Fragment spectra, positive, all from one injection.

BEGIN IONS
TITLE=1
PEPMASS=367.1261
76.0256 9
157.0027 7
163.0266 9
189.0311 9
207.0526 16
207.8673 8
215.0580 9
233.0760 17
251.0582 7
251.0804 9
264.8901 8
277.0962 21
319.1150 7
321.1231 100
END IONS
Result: Ion formula probably C18H18F3N2O3+. A better scan would help confirm this. It comes off at 130 s.

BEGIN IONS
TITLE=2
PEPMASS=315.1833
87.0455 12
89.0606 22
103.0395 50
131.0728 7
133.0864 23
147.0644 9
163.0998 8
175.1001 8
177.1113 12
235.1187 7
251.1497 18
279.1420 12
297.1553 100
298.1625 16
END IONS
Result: Reads as magnesium adduct ion (MgC15H31O3S+). Estimated probability 0.50. It comes off at 130 s.

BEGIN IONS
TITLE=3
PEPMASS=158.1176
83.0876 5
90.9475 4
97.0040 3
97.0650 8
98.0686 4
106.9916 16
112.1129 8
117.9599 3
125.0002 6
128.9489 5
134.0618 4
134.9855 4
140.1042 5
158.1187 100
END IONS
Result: Composition C8H16NO2+; not identified further. It comes off at 136 s.

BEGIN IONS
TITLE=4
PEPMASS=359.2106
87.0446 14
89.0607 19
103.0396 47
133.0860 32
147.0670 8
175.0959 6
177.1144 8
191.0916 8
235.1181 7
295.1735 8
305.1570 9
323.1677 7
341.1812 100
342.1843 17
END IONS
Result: Reads as magnesium adduct ion (MgC17H35O4S+). Estimated probability 0.81. It comes off at 142 s.

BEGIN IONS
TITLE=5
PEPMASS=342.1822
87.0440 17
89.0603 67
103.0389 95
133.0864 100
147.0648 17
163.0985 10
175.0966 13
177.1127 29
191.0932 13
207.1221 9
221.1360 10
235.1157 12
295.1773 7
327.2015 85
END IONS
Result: Reads as magnesium adduct ion (MgC18H28N3S+). Estimated probability 0.64. It comes off at 143 s.

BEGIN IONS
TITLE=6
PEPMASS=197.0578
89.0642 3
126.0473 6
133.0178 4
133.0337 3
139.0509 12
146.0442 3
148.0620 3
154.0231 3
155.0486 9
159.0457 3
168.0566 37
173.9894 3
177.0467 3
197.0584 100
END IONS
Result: Ion formula probably C11H10NaO2+. Another ion of the same compound would help confirm this. It comes off at 143 s.

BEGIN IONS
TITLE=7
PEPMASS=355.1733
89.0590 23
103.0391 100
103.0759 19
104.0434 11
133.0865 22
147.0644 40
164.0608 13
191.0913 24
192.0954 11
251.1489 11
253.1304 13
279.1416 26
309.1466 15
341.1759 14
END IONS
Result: By mass alone: 103.0759 C5H11O2+, 103.0391 C4H7O3+, 89.0590 C4H9O2+. Often a marker: 89.0590 (polyethylene glycol unit); isomers are possible. It comes off at 145 s.

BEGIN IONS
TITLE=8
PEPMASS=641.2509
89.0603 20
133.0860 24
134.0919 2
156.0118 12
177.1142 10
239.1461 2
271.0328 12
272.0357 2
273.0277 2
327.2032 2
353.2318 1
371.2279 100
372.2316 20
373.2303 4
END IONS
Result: By mass alone: 89.0603 C4H9O2+. Often a marker: 89.0603 (polyethylene glycol unit); isomers are possible. It comes off at 150 s.

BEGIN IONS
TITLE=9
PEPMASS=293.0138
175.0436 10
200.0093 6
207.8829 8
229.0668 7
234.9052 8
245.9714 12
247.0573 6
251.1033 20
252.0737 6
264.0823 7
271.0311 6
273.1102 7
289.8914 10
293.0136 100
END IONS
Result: Ion formula probably C9H10N4NaO2S2+. A better scan would help confirm this. It comes off at 150 s.

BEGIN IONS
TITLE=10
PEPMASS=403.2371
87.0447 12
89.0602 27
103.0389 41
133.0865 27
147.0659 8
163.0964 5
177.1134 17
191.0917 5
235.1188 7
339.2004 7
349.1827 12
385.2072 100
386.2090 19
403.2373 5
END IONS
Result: Reads as magnesium adduct ion (MgC14H36N4O6Na+). Estimated probability 0.73. It comes off at 151 s.

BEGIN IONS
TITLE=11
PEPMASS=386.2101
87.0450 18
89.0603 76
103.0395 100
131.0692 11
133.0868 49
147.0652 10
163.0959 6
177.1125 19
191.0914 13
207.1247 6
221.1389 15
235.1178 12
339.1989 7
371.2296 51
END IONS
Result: Reads as magnesium adduct ion (MgC13H34N2O9+). Estimated probability 0.74. It comes off at 152 s.

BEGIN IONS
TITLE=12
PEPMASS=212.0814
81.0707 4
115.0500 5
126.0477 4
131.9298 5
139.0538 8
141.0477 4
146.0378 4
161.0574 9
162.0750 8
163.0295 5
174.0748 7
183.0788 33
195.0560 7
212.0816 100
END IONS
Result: Ion C12H10N3O+, likely [M+H]+ of C12H9N3O; structure open. Estimated probability 0.82. It comes off at 152 s.
Assigned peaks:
  139.0538: C11H7+ loss of CH3N3O
  161.0574: C8H7N3O+•
  183.0788: C11H9N3+•
  195.0560: C12H7N2O+ loss of NH3
  212.0816: precursor
Structure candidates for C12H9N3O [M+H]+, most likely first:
  3-aminophenazin-2-ol, Nc1cc2nc3ccccc3nc2cc1O 0.10
  O=C1Cc2ccncc2Nc2ncccc21 0.05
  5,11-dihydropyrido[2,3-b][1,4]benzodiazepin-6-one, O=C1Nc2cccnc2Nc2ccccc21 0.04
  other 0.81

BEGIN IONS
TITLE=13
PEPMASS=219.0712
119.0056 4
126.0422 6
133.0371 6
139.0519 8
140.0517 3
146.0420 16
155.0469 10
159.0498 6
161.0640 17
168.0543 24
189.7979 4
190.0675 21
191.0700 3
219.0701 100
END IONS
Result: Precursor loses C2H4O2 to 159.0498. It comes off at 153 s.

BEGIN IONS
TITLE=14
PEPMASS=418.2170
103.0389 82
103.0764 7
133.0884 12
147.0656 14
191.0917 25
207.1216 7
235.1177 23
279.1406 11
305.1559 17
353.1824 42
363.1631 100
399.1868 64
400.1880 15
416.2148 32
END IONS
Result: By mass alone: 103.0389 C4H7O3+. It comes off at 153 s.

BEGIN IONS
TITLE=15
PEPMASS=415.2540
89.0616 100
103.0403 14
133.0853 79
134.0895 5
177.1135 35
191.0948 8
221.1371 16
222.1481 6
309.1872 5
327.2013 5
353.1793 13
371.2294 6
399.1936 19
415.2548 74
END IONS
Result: Composition C18H39O10+; not identified further. A better scan would help confirm this. It comes off at 155 s.

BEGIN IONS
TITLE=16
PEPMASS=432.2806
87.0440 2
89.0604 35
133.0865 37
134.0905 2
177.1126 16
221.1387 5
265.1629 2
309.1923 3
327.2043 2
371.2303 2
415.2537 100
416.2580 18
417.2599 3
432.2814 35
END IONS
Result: [M+NH4]+ of C18H38O10, probably Nonaethylene glycol, OCCOCCOCCOCCOCCOCCOCCOCCOCCO. Class: Organooxygen compounds. Estimated probability 0.87. It comes off at 156 s.
Assigned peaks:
  89.0604: C4H9O2+ (piece *CCOCCO)
  177.1126: C8H17O4+ (piece *CCOCCOCCOCCO)
  221.1387: C10H21O5+ (piece *CCOCCOCCOCCOCCO)
  415.2537: C18H39O10+ loss of NH3
  432.2814: precursor
Structure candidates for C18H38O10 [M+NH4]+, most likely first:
  Nonaethylene glycol, OCCOCCOCCOCCOCCOCCOCCOCCOCCO 0.87
  other 0.13

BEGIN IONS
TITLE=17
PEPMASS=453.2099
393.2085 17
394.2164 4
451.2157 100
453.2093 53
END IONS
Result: Composition C18H38KO10+; not identified further. Another ion of the same compound would help confirm this. Much of the strong signal is not assigned to this ion. It comes off at 157 s.

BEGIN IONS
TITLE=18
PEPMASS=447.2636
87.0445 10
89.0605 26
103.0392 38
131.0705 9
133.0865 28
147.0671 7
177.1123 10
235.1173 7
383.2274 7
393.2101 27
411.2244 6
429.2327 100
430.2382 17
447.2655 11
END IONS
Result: By mass alone: 131.0705 C6H11O3+, 103.0392 C4H7O3+, 89.0605 C4H9O2+, 87.0445 C4H7O2+. Often a marker: 89.0605 (polyethylene glycol unit); isomers are possible. It comes off at 158 s.

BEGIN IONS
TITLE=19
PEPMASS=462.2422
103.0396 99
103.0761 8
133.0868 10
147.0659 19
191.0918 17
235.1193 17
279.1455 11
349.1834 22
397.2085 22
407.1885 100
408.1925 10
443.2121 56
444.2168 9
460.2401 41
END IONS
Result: By mass alone: 103.0761 C5H11O2+, 103.0396 C4H7O3+. It comes off at 161 s.

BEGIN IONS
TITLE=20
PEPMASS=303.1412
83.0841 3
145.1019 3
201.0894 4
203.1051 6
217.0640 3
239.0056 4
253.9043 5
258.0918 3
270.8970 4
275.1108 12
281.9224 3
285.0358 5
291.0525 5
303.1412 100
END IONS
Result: Composition C12H24NaO7+; not identified further. Another ion of the same compound would help confirm this. It comes off at 161 s.

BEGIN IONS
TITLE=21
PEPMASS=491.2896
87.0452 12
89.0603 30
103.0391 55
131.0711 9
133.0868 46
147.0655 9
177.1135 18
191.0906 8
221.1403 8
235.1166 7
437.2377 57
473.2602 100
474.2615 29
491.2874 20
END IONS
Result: Ion formula probably C28H44O5P+. This spectrum alone may not be enough to confirm it. It comes off at 165 s.

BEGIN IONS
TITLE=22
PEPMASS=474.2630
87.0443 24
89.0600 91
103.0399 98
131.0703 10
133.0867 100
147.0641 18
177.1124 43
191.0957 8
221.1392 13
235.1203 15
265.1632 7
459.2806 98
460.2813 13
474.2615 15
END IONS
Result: By mass alone: 131.0703 C6H11O3+, 89.0600 C4H9O2+, 87.0443 C4H7O2+. Often a marker: 89.0600 (polyethylene glycol unit); isomers are possible. It comes off at 166 s.

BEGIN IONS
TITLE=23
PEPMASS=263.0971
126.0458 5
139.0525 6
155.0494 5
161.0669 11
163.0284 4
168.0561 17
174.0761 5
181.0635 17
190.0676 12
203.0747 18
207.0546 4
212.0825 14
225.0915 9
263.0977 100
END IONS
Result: Precursor loses C2H4O2 to 203.0747. It comes off at 167 s.

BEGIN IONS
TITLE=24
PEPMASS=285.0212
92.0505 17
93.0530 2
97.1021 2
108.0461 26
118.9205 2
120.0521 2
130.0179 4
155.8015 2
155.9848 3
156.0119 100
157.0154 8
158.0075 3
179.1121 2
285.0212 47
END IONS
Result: [M+H]+ of C10H9ClN4O2S, probably Sulfachloropyridazine, Nc1ccc(S(=O)(=O)Nc2ccc(Cl)nn2)cc1. Class: Benzene and substituted derivatives. Estimated probability 0.90. It comes off at 167 s.
Assigned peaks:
  156.0119: C6H6NO2S+ (piece *S(=O)(=O)c1ccc(N)cc1)
  285.0212: precursor
Structure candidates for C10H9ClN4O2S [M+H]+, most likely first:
  Sulfachloropyridazine, Nc1ccc(S(=O)(=O)Nc2ccc(Cl)nn2)cc1 0.90
  Sulfaclozine, Nc1ccc(S(=O)(=O)Nc2cncc(Cl)n2)cc1 0.04
  other 0.06

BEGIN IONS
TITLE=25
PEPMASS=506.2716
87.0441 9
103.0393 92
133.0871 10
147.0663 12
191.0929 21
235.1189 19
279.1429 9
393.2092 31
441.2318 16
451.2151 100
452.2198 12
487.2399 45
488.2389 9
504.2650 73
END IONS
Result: By mass alone: 103.0393 C4H7O3+, 87.0441 C4H7O2+. It comes off at 167 s.

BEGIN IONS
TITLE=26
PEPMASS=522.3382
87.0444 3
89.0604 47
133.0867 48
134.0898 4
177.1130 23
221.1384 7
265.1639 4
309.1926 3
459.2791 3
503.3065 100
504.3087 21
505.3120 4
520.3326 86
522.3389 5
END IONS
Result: By mass alone: 89.0604 C4H9O2+. Often a marker: 89.0604 (polyethylene glycol unit); isomers are possible. It comes off at 169 s.

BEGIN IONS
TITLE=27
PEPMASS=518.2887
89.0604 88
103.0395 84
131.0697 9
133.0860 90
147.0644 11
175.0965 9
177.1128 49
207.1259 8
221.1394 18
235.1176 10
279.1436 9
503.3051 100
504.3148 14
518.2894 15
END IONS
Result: By mass alone: 103.0395 C4H7O3+, 89.0604 C4H9O2+. Often a marker: 89.0604 (polyethylene glycol unit); isomers are possible. It comes off at 172 s.

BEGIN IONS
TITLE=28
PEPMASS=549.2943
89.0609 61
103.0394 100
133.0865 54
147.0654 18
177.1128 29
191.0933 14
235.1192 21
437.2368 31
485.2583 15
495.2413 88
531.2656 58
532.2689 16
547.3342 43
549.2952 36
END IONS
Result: By mass alone: 103.0394 C4H7O3+. It comes off at 173 s.

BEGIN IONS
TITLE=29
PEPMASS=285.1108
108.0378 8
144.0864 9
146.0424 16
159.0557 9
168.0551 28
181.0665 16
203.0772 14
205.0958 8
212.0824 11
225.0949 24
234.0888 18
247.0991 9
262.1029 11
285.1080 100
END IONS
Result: Ion formula probably C15H18NaO4+. A better scan would help confirm this. It comes off at 173 s.

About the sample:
Species: Homo sapiens
Mass spectrometer: maXis impact HD
Study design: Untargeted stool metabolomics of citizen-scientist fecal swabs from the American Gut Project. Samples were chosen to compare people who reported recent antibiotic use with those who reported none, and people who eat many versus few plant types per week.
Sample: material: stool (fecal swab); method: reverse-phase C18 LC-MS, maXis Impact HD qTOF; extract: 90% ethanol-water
Title: American Gut Phase 1 - Metabolomics
